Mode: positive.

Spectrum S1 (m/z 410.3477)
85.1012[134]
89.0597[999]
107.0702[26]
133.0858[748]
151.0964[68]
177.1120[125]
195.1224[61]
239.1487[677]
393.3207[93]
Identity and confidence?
[M+NH4]+ of C21H44O6; a weak lead is 2-[2-[2-[2-(2-undecoxyethoxy)ethoxy]ethoxy]ethoxy]ethanol, CCCCCCCCCCCOCCOCCOCCOCCOCCO or something close to it. Likely class: Organooxygen compounds. RT = 637 s.
Fragment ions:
85.1012 C6H13+
151.0964 C6H15O4+
195.1224 C8H19O5+
239.1487 C10H23O6+ (C11H25N lost)
393.3207 C21H45O6+ (NH3 lost)
Structure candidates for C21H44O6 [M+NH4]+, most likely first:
2-[2-[2-[2-(2-undecoxyethoxy)ethoxy]ethoxy]ethoxy]ethanol, CCCCCCCCCCCOCCOCCOCCOCCOCCO 0.66
CC(C)CCCCCCCCOCCOCCOCCOCCOCCO 0.05
something else 0.29

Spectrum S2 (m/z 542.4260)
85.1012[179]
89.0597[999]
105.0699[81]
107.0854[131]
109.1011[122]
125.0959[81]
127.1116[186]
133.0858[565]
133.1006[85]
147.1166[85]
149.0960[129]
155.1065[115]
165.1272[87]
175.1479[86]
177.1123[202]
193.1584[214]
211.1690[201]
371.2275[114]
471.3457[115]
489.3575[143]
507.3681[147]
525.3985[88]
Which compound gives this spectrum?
Likely formula C27H56O9 ([M+NH4]+, ion C27H60NO9+). Likely class: Organooxygen compounds. A better scan would help confirm this. RT = 638 s.
Fragment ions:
85.1012 C6H13+
89.0597 C4H9O2+
105.0699 C8H9+
107.0854 C8H11+
109.1011 C8H13+
125.0959 C8H13O+
127.1116 C8H15O+
147.1166 C11H15+
149.0960 C10H13O+
155.1065 C9H15O2+
165.1272 C11H17O+
175.1479 C13H19+
177.1123 C8H17O4+
193.1584 C13H21O+
211.1690 C13H23O2+
371.2275 C16H35O9+ (C11H25N lost)
525.3985 C27H57O9+ (NH3 lost)
Structure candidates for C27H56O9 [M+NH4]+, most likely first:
CCCCCCCCCCCOCCOCCOCCOCCOCCOCCOCCOCCO 0.16
CCCCCCCCCC(C)OCCOCCOCCOCCOCCOCCOCCOCCO (in silico) 0.09
CCCCCCCCC(CC)OCCOCCOCCOCCOCCOCCOCCOCCO (in silico) 0.04
something else 0.71

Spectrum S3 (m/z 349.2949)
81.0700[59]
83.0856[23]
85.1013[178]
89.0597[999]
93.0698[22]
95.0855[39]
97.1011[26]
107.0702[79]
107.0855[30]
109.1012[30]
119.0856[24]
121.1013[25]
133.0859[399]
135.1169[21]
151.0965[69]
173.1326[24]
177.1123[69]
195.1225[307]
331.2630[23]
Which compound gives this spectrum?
[M+H]+ of C19H40O5; a weak lead is 2-[2-[2-(2-undecoxyethoxy)ethoxy]ethoxy]ethanol, CCCCCCCCCCCOCCOCCOCCOCCO or something close to it. Likely class: Organooxygen compounds. RT = 639 s.
Fragment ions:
81.0700 C6H9+
85.1013 C6H13+
107.0702 C4H11O3+
151.0965 C6H15O4+ (C13H26O lost)
195.1225 C8H19O5+ (C11H22 lost)
Structure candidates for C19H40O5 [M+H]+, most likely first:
2-[2-[2-(2-undecoxyethoxy)ethoxy]ethoxy]ethanol, CCCCCCCCCCCOCCOCCOCCOCCO 0.55
2-[2-[2-[2-(3-methyldecoxy)ethoxy]ethoxy]ethoxy]ethanol, CCCCCCCC(C)CCOCCOCCOCCOCCO 0.05
something else 0.40

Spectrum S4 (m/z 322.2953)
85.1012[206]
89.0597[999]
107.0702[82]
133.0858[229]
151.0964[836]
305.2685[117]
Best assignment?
[M+NH4]+ of C17H36O4; a weak lead is 2-[2-(2-undecoxyethoxy)ethoxy]ethanol, CCCCCCCCCCCOCCOCCOCCO or something close to it. Likely class: Organooxygen compounds. RT = 640 s.
Fragment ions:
85.1012 C6H13+
107.0702 C4H11O3+
151.0964 C6H15O4+ (C11H25N lost)
305.2685 C17H37O4+ (NH3 lost)
Structure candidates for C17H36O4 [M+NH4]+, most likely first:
2-[2-(2-undecoxyethoxy)ethoxy]ethanol, CCCCCCCCCCCOCCOCCOCCO 0.69
2-[2-[2-(9-methyldecoxy)ethoxy]ethoxy]ethanol, CC(C)CCCCCCCCOCCOCCOCCO 0.07
something else 0.24

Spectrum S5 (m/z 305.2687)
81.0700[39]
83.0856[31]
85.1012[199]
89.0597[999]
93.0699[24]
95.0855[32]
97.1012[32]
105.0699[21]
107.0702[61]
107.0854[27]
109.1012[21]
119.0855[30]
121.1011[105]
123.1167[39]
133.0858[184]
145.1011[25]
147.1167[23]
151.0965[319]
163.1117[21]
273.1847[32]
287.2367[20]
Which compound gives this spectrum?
[M+H]+ of C17H36O4; a weak lead is 2-[2-(2-undecoxyethoxy)ethoxy]ethanol, CCCCCCCCCCCOCCOCCOCCO or something close to it. Likely class: Organooxygen compounds. RT = 640 s.
Fragment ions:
85.1012 C6H13+
107.0702 C4H11O3+ (C13H26O lost)
151.0965 C6H15O4+ (C11H22 lost)
Structure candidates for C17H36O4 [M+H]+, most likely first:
2-[2-(2-undecoxyethoxy)ethoxy]ethanol, CCCCCCCCCCCOCCOCCOCCO 0.70
2-[2-[2-(8-methyldecoxy)ethoxy]ethoxy]ethanol, CCC(C)CCCCCCCOCCOCCOCCO 0.03
something else 0.27

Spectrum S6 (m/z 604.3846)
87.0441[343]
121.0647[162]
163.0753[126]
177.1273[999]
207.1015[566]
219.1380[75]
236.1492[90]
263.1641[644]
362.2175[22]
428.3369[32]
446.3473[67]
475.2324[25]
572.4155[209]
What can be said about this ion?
Likely Cc1cc(CCC(=O)OCCOCCOCCOC(=O)CCc2cc(C)c(O)c(C(C)(C)C)c2)cc(C(C)(C)C)c1O (C34H50O8, [M+NH4]+). Likely class: Benzene and substituted derivatives. RT = 641 s.
Fragment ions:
87.0441 C4H7O2+
121.0647 C8H9O+
163.0753 C10H11O2+
177.1273 C12H17O+ (*Cc1cc(C)c(O)c(C(C)(C)C)c1)
207.1015 C12H15O3+
219.1380 C14H19O2+ (*C(=O)CCc1cc(C)c(O)c(C(C)(C)C)c1)
236.1492 C10H22NO5+
263.1641 C16H23O3+ (*CCOC(=O)CCc1cc(C)c(O)c(C(C)(C)C)c1)
446.3473 C24H48NO6+ (C10H6O2 lost)
Structure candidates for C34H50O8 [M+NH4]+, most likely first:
Cc1cc(CCC(=O)OCCOCCOCCOC(=O)CCc2cc(C)c(O)c(C(C)(C)C)c2)cc(C(C)(C)C)c1O 0.83
something else 0.17

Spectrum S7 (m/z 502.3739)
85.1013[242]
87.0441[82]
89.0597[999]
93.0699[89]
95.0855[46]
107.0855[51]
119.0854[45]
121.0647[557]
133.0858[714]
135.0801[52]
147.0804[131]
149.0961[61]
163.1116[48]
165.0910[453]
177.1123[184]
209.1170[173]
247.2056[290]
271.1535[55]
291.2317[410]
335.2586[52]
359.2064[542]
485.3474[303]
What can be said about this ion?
[M+NH4]+ of C27H48O7; a weak lead is CCCCCCCCCc1ccc(OCCOCCOCCOCCOCCOCCO)cc1 or something close to it. Likely class: Benzene and substituted derivatives. RT = 642 s.
Fragment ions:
85.1013 C6H13+
87.0441 C4H7O2+
93.0699 C7H9+
95.0855 C7H11+
107.0855 C8H11+
119.0854 C9H11+
121.0647 C8H9O+
147.0804 C10H11O+
149.0961 C10H13O+
163.1116 C11H15O+
165.0910 C10H13O2+
209.1170 C12H17O3+
247.2056 C17H27O+
271.1535 C14H23O5+
359.2064 C18H31O7+ (C9H21N lost)
485.3474 C27H49O7+ (NH3 lost)
Structure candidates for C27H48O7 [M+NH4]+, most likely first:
CCCCCCC(C)(C)c1ccc(OCCOCCOCCOCCOCCOCCO)cc1 0.21
CCCCCCCCCc1ccc(OCCOCCOCCOCCOCCOCCO)cc1 0.14
something else 0.65

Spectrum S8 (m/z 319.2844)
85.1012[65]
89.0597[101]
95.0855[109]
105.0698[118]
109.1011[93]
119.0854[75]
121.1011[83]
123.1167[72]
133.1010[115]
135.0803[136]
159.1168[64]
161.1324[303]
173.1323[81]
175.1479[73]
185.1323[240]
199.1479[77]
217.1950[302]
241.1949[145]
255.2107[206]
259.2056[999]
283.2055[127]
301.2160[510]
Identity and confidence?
Tentative composition C18H39O4+. Much of the strong signal is not assigned to this ion. RT = 643 s

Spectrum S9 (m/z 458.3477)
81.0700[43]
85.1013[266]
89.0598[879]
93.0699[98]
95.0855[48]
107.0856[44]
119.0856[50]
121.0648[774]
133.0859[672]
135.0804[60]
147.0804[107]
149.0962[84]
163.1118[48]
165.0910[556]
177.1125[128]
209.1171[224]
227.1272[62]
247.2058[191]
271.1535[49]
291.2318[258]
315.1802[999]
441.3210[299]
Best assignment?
[M+NH4]+ of C25H44O6; a weak lead is CCCCCCCCCc1ccc(OCCOCCOCCOCCOCCO)cc1 or something close to it. Likely class: Benzene and substituted derivatives. RT = 643 s.
Fragment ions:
81.0700 C6H9+
85.1013 C6H13+
93.0699 C7H9+
95.0855 C7H11+
107.0856 C8H11+
119.0856 C9H11+
121.0648 C8H9O+
147.0804 C10H11O+
149.0962 C10H13O+
163.1118 C11H15O+
165.0910 C10H13O2+
209.1171 C12H17O3+
227.1272 C12H19O4+
247.2058 C17H27O+
271.1535 C14H23O5+ (C11H25NO lost)
315.1802 C16H27O6+ (C9H21N lost)
441.3210 C25H45O6+ (NH3 lost)
Structure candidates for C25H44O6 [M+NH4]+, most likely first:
CCCCCCC(C)(C)c1ccc(OCCOCCOCCOCCOCCO)cc1 0.28
CCCCCCCCCc1ccc(OCCOCCOCCOCCOCCO)cc1 0.14
something else 0.58

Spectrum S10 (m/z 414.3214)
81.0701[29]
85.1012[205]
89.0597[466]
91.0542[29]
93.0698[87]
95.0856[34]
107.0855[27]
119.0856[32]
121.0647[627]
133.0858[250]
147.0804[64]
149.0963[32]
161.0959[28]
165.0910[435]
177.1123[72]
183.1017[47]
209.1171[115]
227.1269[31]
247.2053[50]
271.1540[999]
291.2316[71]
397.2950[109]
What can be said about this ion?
Likely formula C23H40O5 ([M+NH4]+, ion C23H44NO5+). RT = 644 s.
Fragment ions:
85.1012 C6H13+
93.0698 C7H9+
121.0647 C8H9O+
147.0804 C10H11O+
165.0910 C10H13O2+
183.1017 C10H15O3+
209.1171 C12H17O3+
271.1540 C14H23O5+ (C9H21N lost)
397.2950 C23H41O5+ (NH3 lost)
Structure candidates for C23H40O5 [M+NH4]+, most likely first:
CCCCCCC(C)(C)c1ccc(OCCOCCOCCOCCO)cc1 0.30
something else 0.70

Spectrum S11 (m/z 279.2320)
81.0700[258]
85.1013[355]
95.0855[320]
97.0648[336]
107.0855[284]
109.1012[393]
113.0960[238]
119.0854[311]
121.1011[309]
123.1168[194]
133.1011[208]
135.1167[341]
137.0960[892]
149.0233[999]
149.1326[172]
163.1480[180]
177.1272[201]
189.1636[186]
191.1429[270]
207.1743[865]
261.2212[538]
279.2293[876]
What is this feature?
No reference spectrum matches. No confident formula. Neutral losses: H2O to 261.2212. Small ions: 163.1480 C12H19+, 149.1326 C11H17+, 137.0960 C9H13O+, 135.1167 C10H15+, 123.1168 C9H15+, 119.0854 C9H11+, 113.0960 C7H13O+, 109.1012 C8H13+, 107.0855 C8H11+, 97.0648 C6H9O+, 95.0855 C7H11+, 85.1013 C6H13+, 81.0700 C6H9+. RT = 645 s

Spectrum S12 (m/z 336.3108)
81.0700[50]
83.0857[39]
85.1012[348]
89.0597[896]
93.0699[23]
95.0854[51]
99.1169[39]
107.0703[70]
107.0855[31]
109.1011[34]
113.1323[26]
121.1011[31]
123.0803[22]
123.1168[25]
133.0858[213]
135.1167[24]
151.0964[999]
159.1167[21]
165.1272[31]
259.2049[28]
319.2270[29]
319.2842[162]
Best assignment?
[M+NH4]+ of C18H38O4; probably Triethylene Glycol Monododecyl Ether, CCCCCCCCCCCCOCCOCCOCCO or a near isomer. Likely class: Organooxygen compounds. RT = 648 s.
Fragment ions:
81.0700 C6H9+
85.1012 C6H13+
95.0854 C7H11+
107.0703 C4H11O3+
151.0964 C6H15O4+ (C12H27N lost)
319.2842 C18H39O4+ (NH3 lost)
Structure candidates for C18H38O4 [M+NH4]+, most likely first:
Triethylene Glycol Monododecyl Ether, CCCCCCCCCCCCOCCOCCOCCO 0.71
2-[2-[2-(10-methylundecoxy)ethoxy]ethoxy]ethanol, CC(C)CCCCCCCCCOCCOCCOCCO 0.06
2-[2-[2-(3-methylundecoxy)ethoxy]ethoxy]ethanol, CCCCCCCCC(C)CCOCCOCCOCCO 0.05
2-[2-[2-(9-methylundecoxy)ethoxy]ethoxy]ethanol, CCC(C)CCCCCCCCOCCOCCOCCO 0.04
2-[2-[2-(5-methylundecoxy)ethoxy]ethoxy]ethanol, CCCCCCC(C)CCCCOCCOCCOCCO 0.03
something else 0.11

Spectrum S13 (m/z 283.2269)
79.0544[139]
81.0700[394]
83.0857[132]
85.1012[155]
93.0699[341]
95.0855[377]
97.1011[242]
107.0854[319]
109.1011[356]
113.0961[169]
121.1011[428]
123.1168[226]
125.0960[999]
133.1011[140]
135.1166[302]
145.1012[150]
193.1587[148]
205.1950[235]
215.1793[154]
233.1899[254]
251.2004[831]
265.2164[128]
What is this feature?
A weak lead: FA 16:2;O methyl ester, C17H30O3, [M+H]+. RT = 648 s.
Fragment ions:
79.0544 C6H7+
81.0700 C6H9+
83.0857 C6H11+
85.1012 C6H13+ (C11H18O3 lost)
93.0699 C7H9+ (C10H22O3 lost)
95.0855 C7H11+ (C10H20O3 lost)
97.1011 C7H13+ (C10H18O3 lost)
107.0854 C8H11+ (C9H20O3 lost)
109.1011 C8H13+ (C9H18O3 lost)
113.0961 C7H13O+ (C10H18O2 lost)
123.1168 C9H15+ (C8H16O3 lost)
125.0960 C8H13O+ (C9H18O2 lost)
135.1166 C10H15+ (C7H16O3 lost)
145.1012 C11H13+ (C6H18O3 lost)
193.1587 C13H21O+ (C4H10O2 lost)
205.1950 C15H25+ (C2H6O3 lost)
215.1793 C16H23+ (CH8O3 lost)
233.1899 C16H25O+ (CH6O2 lost)
251.2004 C16H27O2+ (CH4O lost)
265.2164 C17H29O2+ (H2O lost)

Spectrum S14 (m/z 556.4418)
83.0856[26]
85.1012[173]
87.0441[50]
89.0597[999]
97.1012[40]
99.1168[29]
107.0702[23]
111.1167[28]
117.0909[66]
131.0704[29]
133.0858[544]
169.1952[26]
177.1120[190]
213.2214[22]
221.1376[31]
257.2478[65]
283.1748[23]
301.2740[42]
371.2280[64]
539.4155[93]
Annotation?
[M+NH4]+ of C28H58O9; a weak lead is Octaethylene glycol monododecyl ether, CCCCCCCCCCCCOCCOCCOCCOCCOCCOCCOCCOCCO or something close to it. Likely class: Organooxygen compounds. RT = 652 s.
Fragment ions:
85.1012 C6H13+
87.0441 C4H7O2+
89.0597 C4H9O2+
97.1012 C7H13+
117.0909 C6H13O2+
177.1120 C8H17O4+
257.2478 C16H33O2+
301.2740 C18H37O3+
371.2280 C16H35O9+ (C12H27N lost)
539.4155 C28H59O9+ (NH3 lost)
Structure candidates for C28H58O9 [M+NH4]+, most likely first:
Octaethylene glycol monododecyl ether, CCCCCCCCCCCCOCCOCCOCCOCCOCCOCCOCCOCCO 0.41
something else 0.59

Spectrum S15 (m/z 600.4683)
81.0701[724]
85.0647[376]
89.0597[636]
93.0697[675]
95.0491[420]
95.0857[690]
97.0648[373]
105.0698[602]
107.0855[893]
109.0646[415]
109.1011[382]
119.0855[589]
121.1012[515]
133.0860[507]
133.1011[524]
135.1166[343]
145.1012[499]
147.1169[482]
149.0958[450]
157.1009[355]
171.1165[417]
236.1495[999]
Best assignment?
Tentative composition C30H66NO10+. A better scan would help confirm this. RT = 653 s.
Fragment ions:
81.0701 C6H9+
85.0647 C5H9O+
89.0597 C4H9O2+
93.0697 C7H9+
95.0491 C6H7O+
95.0857 C7H11+
97.0648 C6H9O+
105.0698 C8H9+
107.0855 C8H11+
109.0646 C7H9O+
109.1011 C8H13+
119.0855 C9H11+
135.1166 C10H15+
145.1012 C11H13+
147.1169 C11H15+
149.0958 C10H13O+
157.1009 C12H13+
171.1165 C13H15+
236.1495 C10H22NO5+

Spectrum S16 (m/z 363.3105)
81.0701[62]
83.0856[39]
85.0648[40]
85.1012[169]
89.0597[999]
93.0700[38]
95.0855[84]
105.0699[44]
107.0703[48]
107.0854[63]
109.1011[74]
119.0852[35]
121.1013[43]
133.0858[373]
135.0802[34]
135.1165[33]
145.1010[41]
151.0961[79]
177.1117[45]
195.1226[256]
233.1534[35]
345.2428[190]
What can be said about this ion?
[M+H]+ of C20H42O5; a weak lead is 3,6,9,12-Tetraoxatetracosan-1-ol, CCCCCCCCCCCCOCCOCCOCCOCCO or something close to it. Likely class: Organooxygen compounds. RT = 654 s.
Fragment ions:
81.0701 C6H9+
85.0648 C5H9O+
85.1012 C6H13+
95.0855 C7H11+
105.0699 C8H9+
107.0703 C4H11O3+
107.0854 C8H11+
109.1011 C8H13+
145.1010 C11H13+
151.0961 C6H15O4+
195.1226 C8H19O5+ (C12H24 lost)
Structure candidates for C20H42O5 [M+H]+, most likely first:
3,6,9,12-Tetraoxatetracosan-1-ol, CCCCCCCCCCCCOCCOCCOCCOCCO 0.25
2-[2-[2-[2-(3-methylundecoxy)ethoxy]ethoxy]ethoxy]ethanol, CCCCCCCCC(C)CCOCCOCCOCCOCCO 0.03
something else 0.72

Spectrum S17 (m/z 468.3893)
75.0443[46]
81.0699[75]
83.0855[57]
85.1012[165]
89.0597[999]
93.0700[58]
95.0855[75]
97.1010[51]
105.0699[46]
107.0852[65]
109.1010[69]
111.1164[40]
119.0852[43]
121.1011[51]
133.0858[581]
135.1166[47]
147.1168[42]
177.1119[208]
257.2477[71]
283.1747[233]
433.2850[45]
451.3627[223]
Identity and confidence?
Likely formula C24H50O7 ([M+NH4]+, ion C24H54NO7+). Likely class: Organooxygen compounds. RT = 655 s.
Fragment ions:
75.0443 C3H7O2+
81.0699 C6H9+
83.0855 C6H11+
85.1012 C6H13+
93.0700 C7H9+
95.0855 C7H11+
97.1010 C7H13+
105.0699 C8H9+
107.0852 C8H11+
109.1010 C8H13+
111.1164 C8H15+
119.0852 C9H11+
135.1166 C10H15+
147.1168 C11H15+
257.2477 C16H33O2+
283.1747 C12H27O7+ (C12H27N lost)
451.3627 C24H51O7+ (NH3 lost)
Structure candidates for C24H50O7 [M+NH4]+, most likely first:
Hexaethylene glycol monododecyl ether, CCCCCCCCCCCCOCCOCCOCCOCCOCCOCCO 0.22
CCCCCCCCCCC(C)OCCOCCOCCOCCOCCOCCO (in silico) 0.05
something else 0.73

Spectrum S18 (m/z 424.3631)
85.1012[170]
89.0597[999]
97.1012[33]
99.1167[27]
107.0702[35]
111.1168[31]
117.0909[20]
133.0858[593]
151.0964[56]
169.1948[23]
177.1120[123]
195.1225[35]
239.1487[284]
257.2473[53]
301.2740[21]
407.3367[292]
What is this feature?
[M+NH4]+ of C22H46O6; a weak lead is Laureth-5, CCCCCCCCCCCCOCCOCCOCCOCCOCCO or something close to it. Likely class: Organooxygen compounds. RT = 655 s.
Fragment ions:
85.1012 C6H13+
151.0964 C6H15O4+
239.1487 C10H23O6+ (C12H27N lost)
407.3367 C22H47O6+ (NH3 lost)
Structure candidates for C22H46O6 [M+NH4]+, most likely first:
Laureth-5, CCCCCCCCCCCCOCCOCCOCCOCCOCCO 0.54
something else 0.46

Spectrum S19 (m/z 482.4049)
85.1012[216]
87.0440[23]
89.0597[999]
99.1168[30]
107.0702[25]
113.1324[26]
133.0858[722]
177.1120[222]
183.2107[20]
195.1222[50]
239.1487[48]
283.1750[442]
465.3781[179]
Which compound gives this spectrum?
Likely formula C25H52O7 ([M+NH4]+, ion C25H56NO7+). Likely class: Organooxygen compounds. RT = 655 s.
Fragment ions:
85.1012 C6H13+
195.1222 C8H19O5+
239.1487 C10H23O6+
283.1750 C12H27O7+ (C13H29N lost)
465.3781 C25H53O7+ (NH3 lost)
Structure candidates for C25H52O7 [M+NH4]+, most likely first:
CCCCCCCCCCCCCOCCOCCOCCOCCOCCOCCO 0.27
CCCCCCCCCCCC(C)OCCOCCOCCOCCOCCOCCO (in silico) 0.08
something else 0.65

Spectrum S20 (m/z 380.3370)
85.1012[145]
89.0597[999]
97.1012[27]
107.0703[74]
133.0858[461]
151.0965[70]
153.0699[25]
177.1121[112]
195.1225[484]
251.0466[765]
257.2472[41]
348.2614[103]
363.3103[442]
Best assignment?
[M+NH4]+ of C20H42O5; probably 3,6,9,12-Tetraoxatetracosan-1-ol, CCCCCCCCCCCCOCCOCCOCCOCCO or a near isomer. Likely class: Organooxygen compounds. RT = 656 s.
Fragment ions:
85.1012 C6H13+
107.0703 C4H11O3+
151.0965 C6H15O4+
195.1225 C8H19O5+ (C12H27N lost)
363.3103 C20H43O5+ (NH3 lost)
Structure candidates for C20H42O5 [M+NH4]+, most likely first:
3,6,9,12-Tetraoxatetracosan-1-ol, CCCCCCCCCCCCOCCOCCOCCOCCO 0.72
2-[2-[2-[2-(5-methylundecoxy)ethoxy]ethoxy]ethoxy]ethanol, CCCCCCC(C)CCCCOCCOCCOCCOCCO 0.03
something else 0.25

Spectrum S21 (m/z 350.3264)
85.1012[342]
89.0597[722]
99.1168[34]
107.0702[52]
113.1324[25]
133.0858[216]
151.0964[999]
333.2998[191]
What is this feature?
[M+NH4]+ of C19H40O4; a weak lead is 2-[2-(2-tridecoxyethoxy)ethoxy]ethanol, CCCCCCCCCCCCCOCCOCCOCCO or something close to it. Likely class: Organooxygen compounds. RT = 656 s.
Fragment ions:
85.1012 C6H13+
107.0702 C4H11O3+
151.0964 C6H15O4+ (C13H29N lost)
333.2998 C19H41O4+ (NH3 lost)
Structure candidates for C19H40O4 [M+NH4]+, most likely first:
2-[2-(2-tridecoxyethoxy)ethoxy]ethanol, CCCCCCCCCCCCCOCCOCCOCCO 0.57
something else 0.43

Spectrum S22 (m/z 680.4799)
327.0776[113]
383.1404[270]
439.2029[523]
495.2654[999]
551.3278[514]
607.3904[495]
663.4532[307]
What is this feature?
Likely Tris(2,4-di-tert-butylphenyl)phosphate, CC(C)(C)c1ccc(OP(=O)(Oc2ccc(C(C)(C)C)cc2C(C)(C)C)Oc2ccc(C(C)(C)C)cc2C(C)(C)C)c(C(C)(C)C)c1 (C42H63O4P, [M+NH4]+). Likely class: Organic phosphoric acids and derivatives. RT = 657 s.
Fragment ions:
327.0776 C18H16O4P+
383.1404 C22H24O4P+
439.2029 C26H32O4P+
495.2654 C30H40O4P+ (C12H27N lost)
551.3278 C34H48O4P+ (C8H19N lost)
607.3904 C38H56O4P+ (C4H11N lost)
663.4532 C42H64O4P+ (NH3 lost)
Structure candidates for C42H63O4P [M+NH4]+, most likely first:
Tris(2,4-di-tert-butylphenyl)phosphate, CC(C)(C)c1ccc(OP(=O)(Oc2ccc(C(C)(C)C)cc2C(C)(C)C)Oc2ccc(C(C)(C)C)cc2C(C)(C)C)c(C(C)(C)C)c1 0.84
something else 0.16

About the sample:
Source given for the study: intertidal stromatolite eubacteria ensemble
Acquired on: Q Exactive
Preparation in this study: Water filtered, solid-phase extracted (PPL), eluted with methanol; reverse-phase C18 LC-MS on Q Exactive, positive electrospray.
Material: pool water (dissolved organic matter)
Extract: methanol (100%)
Site: S6
Setting: stromatolite barrage pool
Method: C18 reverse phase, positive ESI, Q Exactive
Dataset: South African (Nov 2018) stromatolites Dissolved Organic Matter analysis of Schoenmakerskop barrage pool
